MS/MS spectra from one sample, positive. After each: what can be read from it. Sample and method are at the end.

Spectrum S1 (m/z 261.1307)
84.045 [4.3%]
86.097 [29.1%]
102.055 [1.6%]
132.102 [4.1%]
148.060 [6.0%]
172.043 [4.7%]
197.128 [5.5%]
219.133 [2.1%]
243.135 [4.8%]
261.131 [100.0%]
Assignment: By mass alone: 132.102 C6H14NO2+, 102.055 C4H8NO2+. No confident formula. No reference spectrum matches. Eluted at 54 s.

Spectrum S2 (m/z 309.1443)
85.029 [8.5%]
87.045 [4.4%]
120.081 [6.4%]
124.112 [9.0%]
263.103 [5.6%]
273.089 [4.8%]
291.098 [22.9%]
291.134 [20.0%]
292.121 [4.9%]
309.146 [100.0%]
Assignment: Ion formula probably C15H21N2O5+. A better scan would help confirm this. Eluted at 56 s.
Fragment ions: 309.146 C15H21N2O5+ precursor | 291.134 C15H19N2O4+ loss of H2O | 263.103 C13H15N2O4+ loss of C2H6O | 124.112 C8H14N+ | 120.081 C8H10N+ | 87.045 C4H7O2+ | 85.029 C4H5O2+

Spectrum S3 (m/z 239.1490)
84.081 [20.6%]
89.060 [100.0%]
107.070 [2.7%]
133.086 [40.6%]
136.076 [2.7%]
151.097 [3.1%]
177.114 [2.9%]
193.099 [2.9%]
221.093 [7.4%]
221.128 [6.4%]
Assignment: By mass alone: 133.086 C6H13O3+, 89.060 C4H9O2+, 84.081 C5H10N+. Commonly read as 133.086 (polyethylene glycol unit), 89.060 (polyethylene glycol unit), 84.081 (lysine or pipecolate immonium), though other structures fit. No confident formula. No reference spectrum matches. Eluted at 56 s.

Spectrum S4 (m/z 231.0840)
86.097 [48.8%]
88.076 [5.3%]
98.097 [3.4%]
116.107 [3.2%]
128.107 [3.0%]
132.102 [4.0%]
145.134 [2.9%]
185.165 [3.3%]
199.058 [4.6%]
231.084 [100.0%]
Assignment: Likely inorganic or metal-containing ion. A better scan would help confirm this. Eluted at 57 s.

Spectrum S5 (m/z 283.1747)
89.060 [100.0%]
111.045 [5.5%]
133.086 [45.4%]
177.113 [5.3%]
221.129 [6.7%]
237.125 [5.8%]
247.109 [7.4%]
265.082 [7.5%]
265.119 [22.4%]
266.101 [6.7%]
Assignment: Formula candidates: C12H27O7+ (score 0.51, explains 39%). The first would be C12H26O7 as [M+H]+. Under C12H27O7+: fragments: 177.113 C8H17O4+, 133.086 C6H13O3+, 111.045 C6H7O2+, 89.060 C4H9O2+. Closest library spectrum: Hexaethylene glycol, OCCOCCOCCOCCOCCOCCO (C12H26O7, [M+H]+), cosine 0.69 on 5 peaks; too weak to name it. Eluted at 58 s.

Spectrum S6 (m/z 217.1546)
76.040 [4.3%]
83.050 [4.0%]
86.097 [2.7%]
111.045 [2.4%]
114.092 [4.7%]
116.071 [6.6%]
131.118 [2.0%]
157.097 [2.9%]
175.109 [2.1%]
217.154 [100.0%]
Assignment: Ion formula probably C10H21N2O3+. Eluted at 60 s.
Fragment ions: 217.154 C10H21N2O3+ precursor | 175.109 C7H15N2O3+ loss of C3H6 | 157.097 C7H13N2O2+ loss of C3H8O | 131.118 C6H15N2O+ loss of C4H6O2 | 116.071 C5H10NO2+ | 114.092 C6H12NO+ | 111.045 C6H7O2+ | 86.097 C5H12N+ | 83.050 C5H7O+ | 76.040 C2H6NO2+

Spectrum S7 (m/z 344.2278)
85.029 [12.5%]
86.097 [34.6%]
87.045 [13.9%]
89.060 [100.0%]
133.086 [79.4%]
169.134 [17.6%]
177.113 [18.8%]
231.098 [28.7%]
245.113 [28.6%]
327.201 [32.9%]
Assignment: Ion formula probably C14H34NO8+. Eluted at 60 s.
Fragment ions: 177.113 C8H17O4+ | 133.086 C6H13O3+ | 89.060 C4H9O2+ | 87.045 C4H7O2+ | 85.029 C4H5O2+

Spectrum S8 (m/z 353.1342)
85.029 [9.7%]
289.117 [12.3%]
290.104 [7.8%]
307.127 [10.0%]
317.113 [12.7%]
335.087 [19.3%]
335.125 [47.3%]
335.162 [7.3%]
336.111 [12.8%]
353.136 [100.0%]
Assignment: Ion formula probably C16H21N2O7+. Eluted at 61 s.
Fragment ions: 353.136 C16H21N2O7+ precursor | 335.125 C16H19N2O6+ loss of H2O | 317.113 C16H17N2O5+ loss of 2 H2O | 290.104 C15H16NO5+ loss of CH5NO2 | 289.117 C12H19NO7+• | 85.029 C4H5O2+

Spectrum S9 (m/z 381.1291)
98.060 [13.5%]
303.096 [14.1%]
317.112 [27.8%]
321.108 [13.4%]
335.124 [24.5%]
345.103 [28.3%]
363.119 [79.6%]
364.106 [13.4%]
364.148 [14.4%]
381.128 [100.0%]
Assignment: Neutral losses: H2O to 363.119, CH2O2 to 335.124, C2H4O2 to 321.108. By mass alone: 98.060 C5H8NO+. No confident formula. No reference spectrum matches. Eluted at 62 s.

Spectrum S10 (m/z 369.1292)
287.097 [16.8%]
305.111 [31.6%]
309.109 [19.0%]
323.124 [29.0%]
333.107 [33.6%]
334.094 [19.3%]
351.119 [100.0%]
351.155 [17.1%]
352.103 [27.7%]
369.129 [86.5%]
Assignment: Neutral losses: NH3 to 352.103, H2O to 351.119, H2O + NH3 to 334.094, CH2O2 to 323.124. No confident formula. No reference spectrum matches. Eluted at 62 s.

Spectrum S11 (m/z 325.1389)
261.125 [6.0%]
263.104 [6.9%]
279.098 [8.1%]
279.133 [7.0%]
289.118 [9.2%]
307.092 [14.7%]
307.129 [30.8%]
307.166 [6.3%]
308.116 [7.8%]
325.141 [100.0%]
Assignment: C15H21N2O6+; most likely C15H20N2O6 as [M+H]+. No structure assigned. Eluted at 63 s.
Fragment ions: 325.141 C15H21N2O6+ precursor | 307.129 C15H19N2O5+ loss of H2O | 279.098 C13H15N2O5+ loss of C2H6O | 263.104 C13H15N2O4+ loss of C2H6O2

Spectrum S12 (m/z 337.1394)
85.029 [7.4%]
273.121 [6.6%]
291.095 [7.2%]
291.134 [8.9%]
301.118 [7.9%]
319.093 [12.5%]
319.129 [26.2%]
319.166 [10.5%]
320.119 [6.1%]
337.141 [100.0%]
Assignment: C16H21N2O6+; most likely C16H20N2O6 as [M+H]+. No structure assigned. A better scan would help confirm this. Eluted at 64 s.
Fragment ions: 337.141 C16H21N2O6+ precursor | 319.129 C16H19N2O5+ loss of H2O | 301.118 C16H17N2O4+ loss of 2 H2O | 291.134 C15H19N2O4+ loss of CH2O2 | 273.121 C12H19NO6+• | 85.029 C4H5O2+

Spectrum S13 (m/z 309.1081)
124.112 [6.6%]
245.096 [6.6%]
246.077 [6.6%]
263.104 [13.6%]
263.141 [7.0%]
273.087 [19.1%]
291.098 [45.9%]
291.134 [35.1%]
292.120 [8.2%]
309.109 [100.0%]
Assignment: C14H17N2O6+; most likely C14H16N2O6 as [M+H]+. No structure assigned. Eluted at 67 s.
Possible structures for C14H16N2O6 [M+H]+ (probability): Indicaxanthin, O=C([O-])C1=CC(=CC=[N+]2CCCC2C(=O)O)CC(C(=O)O)N1 0.10 | none of these 0.90
Fragment ions: 309.109 C14H17N2O6+ precursor | 291.098 C14H15N2O5+ loss of H2O | 273.087 C14H13N2O4+ loss of 2 H2O | 263.104 C13H15N2O4+ loss of CH2O2 | 246.077 C13H12NO4+ loss of CH5NO2 | 124.112 C8H14N+

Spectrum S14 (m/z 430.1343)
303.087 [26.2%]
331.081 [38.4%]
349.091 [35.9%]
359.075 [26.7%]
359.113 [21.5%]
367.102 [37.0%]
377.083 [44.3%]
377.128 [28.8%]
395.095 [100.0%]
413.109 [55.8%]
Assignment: C18H24NO11+; most likely C18H20O11 as [M+NH4]+. No structure assigned. Eluted at 68 s.
Fragment ions: 413.109 C18H21O11+ loss of NH3 | 367.102 C17H19O9+ loss of CH5NO2 | 331.081 C17H15O7+ loss of CH9NO4 | 303.087 C16H15O6+

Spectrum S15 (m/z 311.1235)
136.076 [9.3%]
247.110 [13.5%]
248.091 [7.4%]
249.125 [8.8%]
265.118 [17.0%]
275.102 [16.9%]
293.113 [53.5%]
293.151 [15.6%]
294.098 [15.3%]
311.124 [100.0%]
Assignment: C14H19N2O6+; most likely C14H18N2O6 as [M+H]+. No structure assigned. Eluted at 74 s.
Fragment ions: 311.124 C14H19N2O6+ precursor | 294.098 C14H16NO6+ loss of NH3 | 293.113 C14H17N2O5+ loss of H2O | 265.118 C13H17N2O4+ loss of CH2O2 | 249.125 C13H17N2O3+ loss of CH2O3 | 136.076 C8H10NO+

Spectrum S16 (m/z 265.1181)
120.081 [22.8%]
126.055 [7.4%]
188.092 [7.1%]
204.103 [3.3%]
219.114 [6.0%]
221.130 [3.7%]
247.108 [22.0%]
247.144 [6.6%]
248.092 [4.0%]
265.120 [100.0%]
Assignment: Composition C13H17N2O4+; not identified further. A better scan would help confirm this. Eluted at 83 s.
Fragment ions: 265.120 C13H17N2O4+ precursor | 248.092 C13H14NO4+ loss of NH3 | 247.108 C13H15N2O3+ loss of H2O | 221.130 C12H17N2O2+ loss of CO2 | 219.114 C12H15N2O2+ loss of CH2O2 | 204.103 C12H14NO2+ loss of CH3NO2 | 188.092 C8H14NO4+ loss of C5H3N | 126.055 C6H8NO2+ | 120.081 C8H10N+

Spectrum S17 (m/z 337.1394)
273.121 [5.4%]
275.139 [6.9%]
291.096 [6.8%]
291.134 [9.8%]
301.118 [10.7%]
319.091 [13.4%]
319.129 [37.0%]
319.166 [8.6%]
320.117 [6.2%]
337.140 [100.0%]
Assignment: C16H21N2O6+; most likely C16H20N2O6 as [M+H]+. No structure assigned. Eluted at 88 s.
Fragment ions: 337.140 C16H21N2O6+ precursor | 319.129 C16H19N2O5+ loss of H2O | 291.134 C15H19N2O4+ loss of CH2O2 | 275.139 C15H19N2O3+ loss of CH2O3 | 273.121 C12H19NO6+•

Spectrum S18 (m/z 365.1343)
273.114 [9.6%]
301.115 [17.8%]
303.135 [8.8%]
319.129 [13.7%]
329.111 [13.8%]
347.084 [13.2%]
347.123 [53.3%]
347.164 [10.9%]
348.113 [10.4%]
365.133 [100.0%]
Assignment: Composition C17H21N2O7+; not identified further. Eluted at 90 s.

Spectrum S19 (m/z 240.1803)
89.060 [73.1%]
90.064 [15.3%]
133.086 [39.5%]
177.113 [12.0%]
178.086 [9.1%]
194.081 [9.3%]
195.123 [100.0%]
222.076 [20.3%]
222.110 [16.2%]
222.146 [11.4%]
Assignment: Tentatively 3,6,9,12-Tetraoxatetradecan-1-ol, CCOCCOCCOCCOCCO (C10H22O5, [M+NH4]+). Eluted at 90 s.
Possible structures for C10H22O5 [M+NH4]+ (probability): 3,6,9,12-Tetraoxatetradecan-1-ol, CCOCCOCCOCCOCCO 0.59 | none of these 0.41
Fragment ions: 195.123 C8H19O5+ loss of C2H7N | 177.113 C8H17O4+ loss of C2H9NO | 89.060 C4H9O2+

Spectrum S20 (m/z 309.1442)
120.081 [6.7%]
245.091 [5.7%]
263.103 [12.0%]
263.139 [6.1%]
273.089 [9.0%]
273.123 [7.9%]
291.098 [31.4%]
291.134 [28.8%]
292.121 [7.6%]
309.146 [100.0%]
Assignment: Composition C15H21N2O5+; not identified further. Eluted at 91 s.
Fragment ions: 309.146 C15H21N2O5+ precursor | 291.134 C15H19N2O4+ loss of H2O | 273.123 C15H17N2O3+ loss of 2 H2O | 263.139 C14H19N2O3+ loss of CH2O2 | 263.103 C13H15N2O4+ loss of C2H6O | 120.081 C8H10N+

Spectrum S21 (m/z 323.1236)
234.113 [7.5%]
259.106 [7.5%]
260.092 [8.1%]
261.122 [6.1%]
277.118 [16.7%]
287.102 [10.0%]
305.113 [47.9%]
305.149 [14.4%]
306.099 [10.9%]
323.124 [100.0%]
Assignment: Composition C15H19N2O6+; not identified further. Eluted at 95 s.

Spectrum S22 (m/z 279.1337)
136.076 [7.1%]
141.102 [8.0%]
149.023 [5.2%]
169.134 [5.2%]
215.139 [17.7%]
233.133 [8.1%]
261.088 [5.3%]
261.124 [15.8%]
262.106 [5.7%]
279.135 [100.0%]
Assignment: C14H19N2O4+; most likely C14H18N2O4 as [M+H]+. No structure assigned. Eluted at 95 s.
Fragment ions: 279.135 C14H19N2O4+ precursor | 261.124 C14H17N2O3+ loss of H2O | 149.023 C8H5O3+ | 141.102 C7H13N2O+ | 136.076 C8H10NO+

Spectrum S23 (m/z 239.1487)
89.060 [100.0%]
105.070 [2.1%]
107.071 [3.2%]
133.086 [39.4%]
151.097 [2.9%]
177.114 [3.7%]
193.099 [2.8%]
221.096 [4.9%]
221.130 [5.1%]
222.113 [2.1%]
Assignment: Likely pentaethylene glycol, OCCOCCOCCOCCOCCO (C10H22O6, [M+H]+). Likely class: Organooxygen compounds. Eluted at 98 s.
Possible structures for C10H22O6 [M+H]+ (probability): pentaethylene glycol, OCCOCCOCCOCCOCCO 0.82 | none of these 0.18
Fragment ions: 133.086 C6H13O3+ (piece *CCOCCOCCO) | 89.060 C4H9O2+ (piece *CCOCCO)

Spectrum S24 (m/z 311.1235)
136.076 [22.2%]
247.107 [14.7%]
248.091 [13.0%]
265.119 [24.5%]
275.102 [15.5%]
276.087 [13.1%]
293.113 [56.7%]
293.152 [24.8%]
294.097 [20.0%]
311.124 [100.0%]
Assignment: C14H19N2O6+; most likely C14H18N2O6 as [M+H]+. No structure assigned. Eluted at 99 s.
Fragment ions: 311.124 C14H19N2O6+ precursor | 294.097 C14H16NO6+ loss of NH3 | 276.087 C14H14NO5+ loss of H2O + NH3 | 265.119 C13H17N2O4+ loss of CH2O2 | 136.076 C8H10NO+

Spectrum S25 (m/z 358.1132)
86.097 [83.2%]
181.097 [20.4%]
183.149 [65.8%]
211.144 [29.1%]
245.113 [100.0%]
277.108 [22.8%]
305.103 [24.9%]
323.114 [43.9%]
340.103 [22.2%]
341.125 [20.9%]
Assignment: Neutral losses: H2O to 340.103. By mass alone: 86.097 C5H12N+. Commonly read as 86.097 (leucine or isoleucine immonium), though other structures fit. No confident formula. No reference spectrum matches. Eluted at 100 s.

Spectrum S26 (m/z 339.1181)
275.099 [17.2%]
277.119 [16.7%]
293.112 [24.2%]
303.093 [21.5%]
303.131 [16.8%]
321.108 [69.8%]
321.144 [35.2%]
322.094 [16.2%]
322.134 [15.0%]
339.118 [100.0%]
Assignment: Ion formula probably C15H19N2O7+. Eluted at 101 s.

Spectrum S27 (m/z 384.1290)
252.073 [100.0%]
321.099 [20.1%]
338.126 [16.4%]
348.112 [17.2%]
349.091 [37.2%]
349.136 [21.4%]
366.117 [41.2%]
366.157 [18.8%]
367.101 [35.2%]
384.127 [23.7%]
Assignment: Composition C17H22NO9+; not identified further. Eluted at 120 s.

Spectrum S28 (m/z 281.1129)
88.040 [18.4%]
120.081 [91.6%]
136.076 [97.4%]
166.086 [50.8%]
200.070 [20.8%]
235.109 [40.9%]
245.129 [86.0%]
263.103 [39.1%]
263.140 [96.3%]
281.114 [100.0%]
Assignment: C13H17N2O5+; most likely C13H16N2O5 as [M+H]+. No structure assigned. Eluted at 122 s.
Fragment ions: 281.114 C13H17N2O5+ precursor | 263.103 C13H15N2O4+ loss of H2O | 200.070 C12H10NO2+ loss of CH7NO3 | 166.086 C9H12NO2+ | 136.076 C8H10NO+ | 120.081 C8H10N+ | 88.040 C3H6NO2+

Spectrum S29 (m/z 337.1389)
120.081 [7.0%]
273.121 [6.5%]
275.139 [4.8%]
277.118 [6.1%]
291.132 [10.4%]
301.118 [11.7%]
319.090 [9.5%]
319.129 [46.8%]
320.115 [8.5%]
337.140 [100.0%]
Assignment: Ion formula probably C16H21N2O6+. Eluted at 135 s.

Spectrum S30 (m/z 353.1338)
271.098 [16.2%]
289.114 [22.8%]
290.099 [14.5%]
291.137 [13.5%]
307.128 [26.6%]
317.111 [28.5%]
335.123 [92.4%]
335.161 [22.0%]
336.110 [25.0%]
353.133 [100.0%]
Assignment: Ion formula probably C16H21N2O7+. Eluted at 137 s.

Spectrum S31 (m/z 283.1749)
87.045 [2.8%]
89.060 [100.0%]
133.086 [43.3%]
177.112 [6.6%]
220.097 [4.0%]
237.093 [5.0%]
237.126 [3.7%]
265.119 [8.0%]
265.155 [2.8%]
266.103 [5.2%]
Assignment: Likely Hexaethylene glycol, OCCOCCOCCOCCOCCOCCO (C12H26O7, [M+H]+). Likely class: Organooxygen compounds. Eluted at 138 s.
Possible structures for C12H26O7 [M+H]+ (probability): Hexaethylene glycol, OCCOCCOCCOCCOCCOCCO 0.82 | none of these 0.18
Fragment ions: 177.112 C8H17O4+ (piece *CCOCCOCCOCCO) | 133.086 C6H13O3+ (piece *CCOCCOCCO) | 89.060 C4H9O2+ (piece *CCOCCO)

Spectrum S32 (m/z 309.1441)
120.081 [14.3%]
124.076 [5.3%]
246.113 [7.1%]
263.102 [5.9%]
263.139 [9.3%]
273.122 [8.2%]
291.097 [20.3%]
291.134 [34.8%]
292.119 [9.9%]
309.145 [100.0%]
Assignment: C15H21N2O5+; most likely C15H20N2O5 as [M+H]+. No structure assigned. Eluted at 139 s.

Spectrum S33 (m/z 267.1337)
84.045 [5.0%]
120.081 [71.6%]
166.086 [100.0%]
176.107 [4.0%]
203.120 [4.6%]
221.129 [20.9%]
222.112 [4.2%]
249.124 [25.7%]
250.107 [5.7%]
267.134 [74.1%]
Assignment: Likely H-Thr-Phe-OH, CC(O)C(N)C(=O)NC(Cc1ccccc1)C(=O)O or a close isomer (C13H18N2O4, [M+H]+). Likely class: Carboxylic acids and derivatives. Eluted at 140 s.
Possible structures for C13H18N2O4 [M+H]+ (probability): H-Thr-Phe-OH, CC(O)C(N)C(=O)NC(Cc1ccccc1)C(=O)O 0.83 | none of these 0.17
Fragment ions: 267.134 C13H19N2O4+ precursor | 249.124 C13H17N2O3+ loss of H2O | 221.129 C12H17N2O2+ loss of CH2O2 | 166.086 C9H12NO2+ | 120.081 C8H10N+ | 84.045 C4H6NO+

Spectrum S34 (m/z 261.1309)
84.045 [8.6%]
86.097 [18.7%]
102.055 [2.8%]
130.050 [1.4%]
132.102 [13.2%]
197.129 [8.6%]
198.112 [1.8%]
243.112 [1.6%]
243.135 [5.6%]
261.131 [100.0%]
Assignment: By mass alone: 132.102 C6H14NO2+, 102.055 C4H8NO2+, 86.097 C5H12N+, 84.045 C4H6NO+. Commonly read as 86.097 (leucine or isoleucine immonium), 84.045 (glutamate or glutamine fragment), though other structures fit. No confident formula. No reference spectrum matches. Eluted at 140 s.

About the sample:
Source given for the study: environmental samples
Mass spectrometer: Q Exactive
Preparation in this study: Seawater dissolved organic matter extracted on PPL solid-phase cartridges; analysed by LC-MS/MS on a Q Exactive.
Extract: PPL solid phase extraction
Material: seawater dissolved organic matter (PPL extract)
Setting: coastal survey (MBHUI)
Title: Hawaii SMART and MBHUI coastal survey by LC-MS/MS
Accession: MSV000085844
